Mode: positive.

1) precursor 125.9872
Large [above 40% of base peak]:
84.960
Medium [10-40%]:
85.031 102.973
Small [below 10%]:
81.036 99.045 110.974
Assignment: Reads as inorganic or metal-containing ion. Estimated probability 0.80. tR 52 s.

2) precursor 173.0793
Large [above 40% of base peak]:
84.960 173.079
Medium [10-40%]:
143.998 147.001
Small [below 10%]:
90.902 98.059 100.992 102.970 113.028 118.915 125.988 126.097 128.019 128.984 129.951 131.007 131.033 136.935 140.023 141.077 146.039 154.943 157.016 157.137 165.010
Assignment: Reads as inorganic or metal-containing ion. This scan alone may not settle the call. Estimated probability 0.78. tR 53 s.

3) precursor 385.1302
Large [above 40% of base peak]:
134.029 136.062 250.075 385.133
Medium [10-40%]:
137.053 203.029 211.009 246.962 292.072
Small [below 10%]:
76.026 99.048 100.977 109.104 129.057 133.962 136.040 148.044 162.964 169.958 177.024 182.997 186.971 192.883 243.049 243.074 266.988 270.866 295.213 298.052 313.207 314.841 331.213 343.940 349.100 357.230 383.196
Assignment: Tentatively S-adenosylhomocysteine, Nc1ncnc2c1ncn2C1OC(CSCCC(N)C(=O)O)C(O)C1O (C14H20N6O5S, [M+H]+). Class: 5'-deoxyribonucleosides. Estimated probability 0.56. tR 53 s.
Peak assignments: 136.040 = C7H6NO2+; 148.044 = C5H10NO2S+; 177.024 = C7H5N4S+; 203.029 = C10H7N2OS+; 243.049 = C6H7N6O5+; 243.074 = C8H11N4O5+; 292.072 = C8H14N5O5S+; 385.133 = precursor
Candidates for C14H20N6O5S [M+H]+, with the chance of each: S-adenosylhomocysteine, Nc1ncnc2c1ncn2C1OC(CSCCC(N)C(=O)O)C(O)C1O, p=0.56; something else, p=0.44

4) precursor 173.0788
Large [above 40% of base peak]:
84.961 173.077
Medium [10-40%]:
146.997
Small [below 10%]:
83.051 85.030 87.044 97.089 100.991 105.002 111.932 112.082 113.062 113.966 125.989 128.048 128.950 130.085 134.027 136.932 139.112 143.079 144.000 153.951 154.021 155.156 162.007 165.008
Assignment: Reads as inorganic or metal-containing ion. This scan alone may not settle the call. Estimated probability 0.78. tR 54 s.

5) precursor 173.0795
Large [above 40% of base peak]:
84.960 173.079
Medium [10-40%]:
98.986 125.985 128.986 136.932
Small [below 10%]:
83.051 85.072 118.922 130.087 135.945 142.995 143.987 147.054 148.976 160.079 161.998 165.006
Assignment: Reads as inorganic or metal-containing ion. This scan alone may not settle the call. Estimated probability 0.78. tR 55 s.

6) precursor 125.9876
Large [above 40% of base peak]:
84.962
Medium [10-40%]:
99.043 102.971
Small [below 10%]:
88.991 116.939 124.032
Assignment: Reads as inorganic or metal-containing ion. Estimated probability 0.80. tR 55 s.

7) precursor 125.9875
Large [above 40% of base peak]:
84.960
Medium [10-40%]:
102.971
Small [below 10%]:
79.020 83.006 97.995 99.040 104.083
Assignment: Reads as iron adduct ion (FeC3H6N2+). This scan alone may not settle the call. Estimated probability 0.93. tR 57 s.

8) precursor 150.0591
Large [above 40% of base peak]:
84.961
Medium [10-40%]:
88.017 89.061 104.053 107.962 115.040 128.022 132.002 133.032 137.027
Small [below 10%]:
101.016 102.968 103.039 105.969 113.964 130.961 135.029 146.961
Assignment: Neutral losses: NH3 to 133.032. tR 58 s.

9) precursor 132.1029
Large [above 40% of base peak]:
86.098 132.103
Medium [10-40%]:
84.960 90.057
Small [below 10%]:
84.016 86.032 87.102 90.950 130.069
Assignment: Neutral losses: C3H6 to 90.057, CH2O2 to 86.098. Small ions: 86.098 C5H12N+. Possible markers: 86.098 (leucine or isoleucine immonium). tR 59 s.

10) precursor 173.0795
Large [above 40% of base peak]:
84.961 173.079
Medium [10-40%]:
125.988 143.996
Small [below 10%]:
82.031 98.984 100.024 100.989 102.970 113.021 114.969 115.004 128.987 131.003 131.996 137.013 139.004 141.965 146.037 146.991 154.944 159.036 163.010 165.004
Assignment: Reads as inorganic or metal-containing ion. This scan alone may not settle the call. Estimated probability 0.78. tR 60 s.

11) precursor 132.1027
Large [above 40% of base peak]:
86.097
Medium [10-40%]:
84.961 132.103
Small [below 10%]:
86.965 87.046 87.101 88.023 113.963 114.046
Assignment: Tentatively Leucine, CC(C)CC(N)C(=O)O or a related isomer (C6H13NO2, [M+H]+). Estimated probability 0.60. tR 61 s.
Peak assignments: 86.097 = C5H12N+; 132.103 = precursor
Candidates for C6H13NO2 [M+H]+, with the chance of each: Leucine, CC(C)CC(N)C(=O)O, p=0.60; Isoleucine, CCC(C)C(N)C(=O)O, p=0.07; something else, p=0.33

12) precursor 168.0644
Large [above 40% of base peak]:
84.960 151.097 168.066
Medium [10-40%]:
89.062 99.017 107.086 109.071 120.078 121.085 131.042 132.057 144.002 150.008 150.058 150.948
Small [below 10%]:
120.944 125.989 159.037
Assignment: No annotation. tR 62 s.

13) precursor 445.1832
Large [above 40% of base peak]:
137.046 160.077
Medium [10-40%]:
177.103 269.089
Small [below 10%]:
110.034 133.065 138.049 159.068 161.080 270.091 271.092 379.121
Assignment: Formula candidates: C20H25N6O6+ (score 0.14, explains 90%). Small ions: 137.046 C5H5N4O+. tR 63 s.

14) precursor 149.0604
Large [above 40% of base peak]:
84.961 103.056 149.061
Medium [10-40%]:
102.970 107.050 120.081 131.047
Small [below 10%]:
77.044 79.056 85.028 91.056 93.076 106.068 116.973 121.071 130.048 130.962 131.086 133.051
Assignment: Neutral losses: C2H2O to 107.050, CH2O2 to 103.056. Small ions: 107.050 C7H7O+. tR 65 s.

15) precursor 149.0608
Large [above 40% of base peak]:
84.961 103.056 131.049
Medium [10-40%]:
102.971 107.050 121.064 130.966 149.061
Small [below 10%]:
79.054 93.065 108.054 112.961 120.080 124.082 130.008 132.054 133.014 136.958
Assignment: Neutral losses: C2H2O to 107.050, CH2O2 to 103.056. Small ions: 107.050 C7H7O+. tR 67 s.

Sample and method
Sample origin: Mus musculus
Instrument: maXis 4G
Preparation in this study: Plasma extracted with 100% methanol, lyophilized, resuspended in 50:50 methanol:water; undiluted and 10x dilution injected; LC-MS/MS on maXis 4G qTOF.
Sample: material: peripheral blood plasma; extract: methanol; setting: specific-pathogen-free; dose: undiluted
Title: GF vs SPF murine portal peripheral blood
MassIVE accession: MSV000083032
